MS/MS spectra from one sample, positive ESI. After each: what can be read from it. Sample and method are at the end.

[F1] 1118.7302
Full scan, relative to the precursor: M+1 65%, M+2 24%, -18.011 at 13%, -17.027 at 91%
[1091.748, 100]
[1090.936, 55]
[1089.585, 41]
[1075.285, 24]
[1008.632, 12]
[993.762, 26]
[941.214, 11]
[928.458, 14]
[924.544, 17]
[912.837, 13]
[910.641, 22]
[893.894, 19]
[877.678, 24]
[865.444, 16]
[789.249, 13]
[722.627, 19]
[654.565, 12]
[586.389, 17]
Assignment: Tentative composition C60H96N9O11+. Another ion of the same compound would help confirm this. Much of the strong signal is not assigned to this ion. RT = 2978 s Energy setting: 35.

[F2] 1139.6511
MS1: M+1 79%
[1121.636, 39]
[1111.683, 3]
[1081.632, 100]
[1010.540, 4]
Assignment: Likely Aureobasidin A, CCC(C)C1NC(=O)C2CCCN2C(=O)C(Cc2ccccc2)N(C)C(=O)C(Cc2ccccc2)NC(=O)C(C(C)C)N(C)C(=O)C(C(C)CC)OC(=O)C(C(C)(C)O)N(C)C(=O)C(CC(C)C)NC(=O)C(C(C)C)N(C)C1=O or a close isomer (C60H92N8O11, [M+K]+). Another ion of the same compound would help confirm this. RT = 2979 s Energy setting: 35.
Annotated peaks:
1121.636 C60H90KN8O10+

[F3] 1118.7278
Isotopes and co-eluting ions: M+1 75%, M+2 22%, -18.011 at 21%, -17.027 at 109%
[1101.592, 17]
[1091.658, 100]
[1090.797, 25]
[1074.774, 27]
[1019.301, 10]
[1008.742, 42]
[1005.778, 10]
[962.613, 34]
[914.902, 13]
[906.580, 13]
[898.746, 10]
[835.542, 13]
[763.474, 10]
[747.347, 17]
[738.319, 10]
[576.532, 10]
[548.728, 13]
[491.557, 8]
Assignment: Tentative composition C60H96N9O11+. Another ion of the same compound would help confirm this. Much of the strong signal is not assigned to this ion. RT = 2979 s Energy setting: 35.

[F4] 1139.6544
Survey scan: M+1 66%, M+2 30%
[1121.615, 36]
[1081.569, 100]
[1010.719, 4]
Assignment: [M+K]+ of C60H92N8O11; a weak lead is Aureobasidin A, CCC(C)C1NC(=O)C2CCCN2C(=O)C(Cc2ccccc2)N(C)C(=O)C(Cc2ccccc2)NC(=O)C(C(C)C)N(C)C(=O)C(C(C)CC)OC(=O)C(C(C)(C)O)N(C)C(=O)C(CC(C)C)NC(=O)C(C(C)C)N(C)C1=O or something close to it. Another ion of the same compound would help confirm this. RT = 2983 s Energy setting: 35.
Annotated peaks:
1081.569 C56H82KN8O11+

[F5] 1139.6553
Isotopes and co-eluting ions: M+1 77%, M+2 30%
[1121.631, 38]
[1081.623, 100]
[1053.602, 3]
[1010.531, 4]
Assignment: Tentative composition C60H92KN8O11+. Another ion of the same compound would help confirm this. RT = 2985 s Energy setting: 35.

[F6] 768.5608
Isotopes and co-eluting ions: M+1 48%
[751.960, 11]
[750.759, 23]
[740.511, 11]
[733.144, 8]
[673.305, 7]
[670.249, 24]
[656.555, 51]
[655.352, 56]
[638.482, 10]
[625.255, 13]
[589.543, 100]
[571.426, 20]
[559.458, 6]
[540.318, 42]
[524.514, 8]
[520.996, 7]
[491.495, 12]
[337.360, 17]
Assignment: Tentatively the lipid HexCer 37:4;O4 (C43H77NO10, [M+H]+). A better scan would help confirm this. RT = 3062 s Energy setting: 35.
Annotated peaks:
540.318 C28H46NO9+
559.458 C32H63O7+
571.426 C32H59O8+
589.543 C35H73O6+
656.555 C42H74NO4+

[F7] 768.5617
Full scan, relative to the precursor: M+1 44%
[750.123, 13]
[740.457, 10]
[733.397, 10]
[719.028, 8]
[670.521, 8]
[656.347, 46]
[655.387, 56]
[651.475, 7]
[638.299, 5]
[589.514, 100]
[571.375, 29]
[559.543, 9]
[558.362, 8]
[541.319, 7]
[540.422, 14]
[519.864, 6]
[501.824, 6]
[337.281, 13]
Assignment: Tentatively the lipid HexCer 37:4;O4 (C43H77NO10, [M+H]+). A better scan would help confirm this. RT = 3064 s Energy setting: 35.
Annotated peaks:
540.422 C31H58NO6+
558.362 C29H52NO9+
559.543 C38H71O2+
589.514 C38H69O4+
670.521 C38H72NO8+

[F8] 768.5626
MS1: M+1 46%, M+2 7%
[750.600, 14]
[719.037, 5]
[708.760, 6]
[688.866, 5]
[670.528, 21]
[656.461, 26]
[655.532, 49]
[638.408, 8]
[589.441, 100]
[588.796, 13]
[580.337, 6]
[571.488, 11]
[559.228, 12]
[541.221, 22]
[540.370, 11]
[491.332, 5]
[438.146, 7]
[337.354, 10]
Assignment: Tentatively the lipid HexCer 37:4;O4 (C43H77NO10, [M+H]+). A better scan would help confirm this. RT = 3068 s Energy setting: 35.
Annotated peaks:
540.370 C26H54NO10+
589.441 C36H61O6+
655.532 C42H71O5+
670.528 C38H72NO8+

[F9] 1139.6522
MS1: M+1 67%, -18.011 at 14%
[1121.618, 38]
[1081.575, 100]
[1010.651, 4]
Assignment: [M+K]+ of C60H92N8O11; a weak lead is Aureobasidin A, CCC(C)C1NC(=O)C2CCCN2C(=O)C(Cc2ccccc2)N(C)C(=O)C(Cc2ccccc2)NC(=O)C(C(C)C)N(C)C(=O)C(C(C)CC)OC(=O)C(C(C)(C)O)N(C)C(=O)C(CC(C)C)NC(=O)C(C(C)C)N(C)C1=O or something close to it. Another ion of the same compound would help confirm this. RT = 3069 s Energy setting: 35.
Annotated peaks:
1081.575 C56H82KN8O11+

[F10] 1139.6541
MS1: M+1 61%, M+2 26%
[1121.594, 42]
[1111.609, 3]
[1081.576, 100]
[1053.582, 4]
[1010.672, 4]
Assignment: Likely Aureobasidin A, CCC(C)C1NC(=O)C2CCCN2C(=O)C(Cc2ccccc2)N(C)C(=O)C(Cc2ccccc2)NC(=O)C(C(C)C)N(C)C(=O)C(C(C)CC)OC(=O)C(C(C)(C)O)N(C)C(=O)C(CC(C)C)NC(=O)C(C(C)C)N(C)C1=O or a close isomer (C60H92N8O11, [M+K]+). Another ion of the same compound would help confirm this. RT = 3071 s Energy setting: 35.
Annotated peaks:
1081.576 C56H82KN8O11+

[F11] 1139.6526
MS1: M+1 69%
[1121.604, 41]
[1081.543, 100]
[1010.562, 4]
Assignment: Tentative composition C60H92KN8O11+. Another ion of the same compound would help confirm this. Much of the strong signal is not assigned to this ion. RT = 3280 s Energy setting: 35.

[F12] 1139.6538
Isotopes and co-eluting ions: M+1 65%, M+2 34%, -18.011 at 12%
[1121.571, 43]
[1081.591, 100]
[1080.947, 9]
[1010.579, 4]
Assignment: [M+K]+ of C60H92N8O11; a weak lead is Aureobasidin A, CCC(C)C1NC(=O)C2CCCN2C(=O)C(Cc2ccccc2)N(C)C(=O)C(Cc2ccccc2)NC(=O)C(C(C)C)N(C)C(=O)C(C(C)CC)OC(=O)C(C(C)(C)O)N(C)C(=O)C(CC(C)C)NC(=O)C(C(C)C)N(C)C1=O or something close to it. Another ion of the same compound would help confirm this. RT = 3282 s Energy setting: 35.
Annotated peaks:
1081.591 C58H86KN6O11+

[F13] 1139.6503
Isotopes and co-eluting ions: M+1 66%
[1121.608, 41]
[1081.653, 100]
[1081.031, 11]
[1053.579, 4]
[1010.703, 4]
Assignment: [M+K]+ of C60H92N8O11; a weak lead is Aureobasidin A, CCC(C)C1NC(=O)C2CCCN2C(=O)C(Cc2ccccc2)N(C)C(=O)C(Cc2ccccc2)NC(=O)C(C(C)C)N(C)C(=O)C(C(C)CC)OC(=O)C(C(C)(C)O)N(C)C(=O)C(CC(C)C)NC(=O)C(C(C)C)N(C)C1=O or something close to it. Another ion of the same compound would help confirm this. RT = 3284 s Energy setting: 35.
Annotated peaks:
1010.703 C59H92N7O7+
1081.653 C58H90KN8O9+

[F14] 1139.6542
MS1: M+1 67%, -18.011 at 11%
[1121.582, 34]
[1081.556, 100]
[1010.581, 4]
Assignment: Tentative composition C60H92KN8O11+. Another ion of the same compound would help confirm this. Much of the strong signal is not assigned to this ion. RT = 3286 s Energy setting: 35.

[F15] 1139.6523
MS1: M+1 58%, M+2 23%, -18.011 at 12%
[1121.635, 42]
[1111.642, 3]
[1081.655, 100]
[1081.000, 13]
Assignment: [M+K]+ of C60H92N8O11; a weak lead is Aureobasidin A, CCC(C)C1NC(=O)C2CCCN2C(=O)C(Cc2ccccc2)N(C)C(=O)C(Cc2ccccc2)NC(=O)C(C(C)C)N(C)C(=O)C(C(C)CC)OC(=O)C(C(C)(C)O)N(C)C(=O)C(CC(C)C)NC(=O)C(C(C)C)N(C)C1=O or something close to it. Another ion of the same compound would help confirm this. RT = 3287 s Energy setting: 35.
Annotated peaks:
1081.655 C58H90KN8O9+
1121.635 C60H90KN8O10+

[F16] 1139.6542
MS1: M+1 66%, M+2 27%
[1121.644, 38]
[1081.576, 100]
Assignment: [M+K]+ of C60H92N8O11; a weak lead is Aureobasidin A, CCC(C)C1NC(=O)C2CCCN2C(=O)C(Cc2ccccc2)N(C)C(=O)C(Cc2ccccc2)NC(=O)C(C(C)C)N(C)C(=O)C(C(C)CC)OC(=O)C(C(C)(C)O)N(C)C(=O)C(CC(C)C)NC(=O)C(C(C)C)N(C)C1=O or something close to it. Another ion of the same compound would help confirm this. RT = 3289 s Energy setting: 35.
Annotated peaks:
1081.576 C56H82KN8O11+
1121.644 C60H90KN8O10+

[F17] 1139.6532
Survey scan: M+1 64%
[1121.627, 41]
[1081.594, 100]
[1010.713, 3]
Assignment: [M+K]+ of C60H92N8O11; a weak lead is Aureobasidin A, CCC(C)C1NC(=O)C2CCCN2C(=O)C(Cc2ccccc2)N(C)C(=O)C(Cc2ccccc2)NC(=O)C(C(C)C)N(C)C(=O)C(C(C)CC)OC(=O)C(C(C)(C)O)N(C)C(=O)C(CC(C)C)NC(=O)C(C(C)C)N(C)C1=O or something close to it. Another ion of the same compound would help confirm this. RT = 3292 s Energy setting: 35.
Annotated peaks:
1081.594 C58H86KN6O11+

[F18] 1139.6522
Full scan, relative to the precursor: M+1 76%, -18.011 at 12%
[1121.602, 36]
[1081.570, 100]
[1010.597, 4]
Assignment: [M+K]+ of C60H92N8O11; a weak lead is Aureobasidin A, CCC(C)C1NC(=O)C2CCCN2C(=O)C(Cc2ccccc2)N(C)C(=O)C(Cc2ccccc2)NC(=O)C(C(C)C)N(C)C(=O)C(C(C)CC)OC(=O)C(C(C)(C)O)N(C)C(=O)C(CC(C)C)NC(=O)C(C(C)C)N(C)C1=O or something close to it. Another ion of the same compound would help confirm this. RT = 3294 s Energy setting: 35.
Annotated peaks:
1081.570 C56H82KN8O11+

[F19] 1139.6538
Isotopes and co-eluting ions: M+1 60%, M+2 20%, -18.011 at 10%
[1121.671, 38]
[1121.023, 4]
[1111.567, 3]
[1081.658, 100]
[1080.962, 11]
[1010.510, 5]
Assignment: [M+K]+ of C60H92N8O11; a weak lead is Aureobasidin A, CCC(C)C1NC(=O)C2CCCN2C(=O)C(Cc2ccccc2)N(C)C(=O)C(Cc2ccccc2)NC(=O)C(C(C)C)N(C)C(=O)C(C(C)CC)OC(=O)C(C(C)(C)O)N(C)C(=O)C(CC(C)C)NC(=O)C(C(C)C)N(C)C1=O or something close to it. Another ion of the same compound would help confirm this. RT = 3296 s Energy setting: 35.

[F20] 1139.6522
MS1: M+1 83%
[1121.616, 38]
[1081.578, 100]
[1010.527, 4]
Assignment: [M+K]+ of C60H92N8O11; a weak lead is Aureobasidin A, CCC(C)C1NC(=O)C2CCCN2C(=O)C(Cc2ccccc2)N(C)C(=O)C(Cc2ccccc2)NC(=O)C(C(C)C)N(C)C(=O)C(C(C)CC)OC(=O)C(C(C)(C)O)N(C)C(=O)C(CC(C)C)NC(=O)C(C(C)C)N(C)C1=O or something close to it. Another ion of the same compound would help confirm this. RT = 3298 s Energy setting: 35.
Annotated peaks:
1081.578 C56H82KN8O11+

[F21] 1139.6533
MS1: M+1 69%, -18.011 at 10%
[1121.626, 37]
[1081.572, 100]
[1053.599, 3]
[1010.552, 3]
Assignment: [M+K]+ of C60H92N8O11; a weak lead is Aureobasidin A, CCC(C)C1NC(=O)C2CCCN2C(=O)C(Cc2ccccc2)N(C)C(=O)C(Cc2ccccc2)NC(=O)C(C(C)C)N(C)C(=O)C(C(C)CC)OC(=O)C(C(C)(C)O)N(C)C(=O)C(CC(C)C)NC(=O)C(C(C)C)N(C)C1=O or something close to it. Another ion of the same compound would help confirm this. RT = 3299 s Energy setting: 35.
Annotated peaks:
1081.572 C56H82KN8O11+

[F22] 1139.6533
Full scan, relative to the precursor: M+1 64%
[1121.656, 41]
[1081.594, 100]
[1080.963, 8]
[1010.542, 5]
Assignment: [M+K]+ of C60H92N8O11; a weak lead is Aureobasidin A, CCC(C)C1NC(=O)C2CCCN2C(=O)C(Cc2ccccc2)N(C)C(=O)C(Cc2ccccc2)NC(=O)C(C(C)C)N(C)C(=O)C(C(C)CC)OC(=O)C(C(C)(C)O)N(C)C(=O)C(CC(C)C)NC(=O)C(C(C)C)N(C)C1=O or something close to it. Another ion of the same compound would help confirm this. RT = 3301 s Energy setting: 35.
Annotated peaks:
1081.594 C58H86KN6O11+

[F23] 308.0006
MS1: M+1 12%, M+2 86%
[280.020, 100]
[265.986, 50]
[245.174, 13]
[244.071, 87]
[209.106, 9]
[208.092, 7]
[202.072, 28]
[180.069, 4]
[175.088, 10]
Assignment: Likely inorganic or metal-containing ion. A better scan would help confirm this. RT = 3306 s Energy setting: 35.

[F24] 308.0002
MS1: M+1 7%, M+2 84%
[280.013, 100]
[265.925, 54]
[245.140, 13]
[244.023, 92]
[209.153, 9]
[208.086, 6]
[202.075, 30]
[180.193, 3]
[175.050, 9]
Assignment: Likely inorganic or metal-containing ion. A better scan would help confirm this. RT = 3308 s Energy setting: 35.

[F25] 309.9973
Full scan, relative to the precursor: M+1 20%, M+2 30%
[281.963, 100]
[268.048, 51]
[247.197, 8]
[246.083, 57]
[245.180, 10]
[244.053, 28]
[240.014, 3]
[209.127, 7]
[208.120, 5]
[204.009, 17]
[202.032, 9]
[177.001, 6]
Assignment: Likely inorganic or metal-containing ion. A better scan would help confirm this. RT = 3308 s Energy setting: 35.

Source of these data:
Study organism: Brassica oleracea var. capitata
MS platform: LTQ-FT (Thermo Fisher Scientific)
This injection: organism: Brassica oleracea var. capitata; tissue: leaf; cultivar: Teruyoshi
Data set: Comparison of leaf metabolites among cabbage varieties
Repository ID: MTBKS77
